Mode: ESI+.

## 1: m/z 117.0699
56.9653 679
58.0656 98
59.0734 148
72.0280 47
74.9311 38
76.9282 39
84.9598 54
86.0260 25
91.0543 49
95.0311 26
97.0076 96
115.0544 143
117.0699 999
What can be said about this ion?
The ion is C9H9+. RT = 260 s

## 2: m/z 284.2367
58.0656 33 C3H8N+
69.0702 33 C5H9+
95.0855 52 C7H11+
109.1014 85 C8H13+
117.0699 320 C9H9+
129.0699 58 C10H9+
131.0857 31 C10H11+
143.0856 267 C11H11+
157.1013 89 C12H13+
171.1168 71 C13H15+
185.1322 29 C14H17+ (loss of C6H13N)
197.1321 76 C15H17+ (loss of C5H13N)
253.9135 30
260.9132 39
260.9335 37
262.9189 48
263.9185 40
284.2369 999 C20H30N+ (precursor)
What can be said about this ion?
Ion C20H30N+, likely [M+H]+ of C20H29N; structure open. (p = 0.88). RT = 301 s.
Chance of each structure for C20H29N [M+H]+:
- 0.28 CN(C)CCC=C1c2ccccc2CCC2CCCCC12
- 0.72 not listed

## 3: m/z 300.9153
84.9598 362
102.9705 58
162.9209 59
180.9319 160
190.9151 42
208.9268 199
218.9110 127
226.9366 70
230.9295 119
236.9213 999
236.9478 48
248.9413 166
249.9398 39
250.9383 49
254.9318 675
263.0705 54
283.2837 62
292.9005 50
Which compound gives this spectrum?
Reads as inorganic or metal-containing ion. (p = 0.80). RT = 362 s

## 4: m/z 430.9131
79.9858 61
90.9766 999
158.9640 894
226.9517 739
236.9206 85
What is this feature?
Likely salt cluster ion: C6H6O12Na7+. (p = 0.84). RT = 449 s

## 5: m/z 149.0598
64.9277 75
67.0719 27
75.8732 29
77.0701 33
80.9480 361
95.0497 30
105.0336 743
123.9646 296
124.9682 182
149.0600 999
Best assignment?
Ion formula probably C9H9O2+. RT = 509 s

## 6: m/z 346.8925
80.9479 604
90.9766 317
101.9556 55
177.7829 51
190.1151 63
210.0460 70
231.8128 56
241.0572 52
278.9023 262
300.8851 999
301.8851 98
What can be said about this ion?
Reads as inorganic or metal-containing ion. (p = 0.80). RT = 513 s

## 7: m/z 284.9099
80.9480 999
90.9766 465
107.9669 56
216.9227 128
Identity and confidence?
Reads as inorganic or metal-containing ion. (p = 0.80). RT = 524 s

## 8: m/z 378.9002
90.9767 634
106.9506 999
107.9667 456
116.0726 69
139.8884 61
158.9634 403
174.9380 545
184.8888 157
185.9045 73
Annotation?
Reads as inorganic or metal-containing ion. (p = 0.80). RT = 535 s

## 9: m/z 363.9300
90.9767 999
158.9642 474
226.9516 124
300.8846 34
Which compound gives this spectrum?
Reads as inorganic or metal-containing ion. (p = 0.80). RT = 538 s

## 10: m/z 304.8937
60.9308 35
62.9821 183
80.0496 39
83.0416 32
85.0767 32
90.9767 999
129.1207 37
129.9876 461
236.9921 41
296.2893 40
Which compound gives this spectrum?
Reads as inorganic or metal-containing ion. (p = 0.80). RT = 543 s

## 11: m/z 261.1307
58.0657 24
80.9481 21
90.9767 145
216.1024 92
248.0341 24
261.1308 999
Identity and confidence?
The ion is C10H22NaO6+. Another ion of the same compound would help confirm this. RT = 549 s

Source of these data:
MS platform: Q Exactive
Study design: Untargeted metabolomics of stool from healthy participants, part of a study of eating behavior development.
Run type: standard
Method: C18 RP-UHPLC, Q Exactive, positive mode
Data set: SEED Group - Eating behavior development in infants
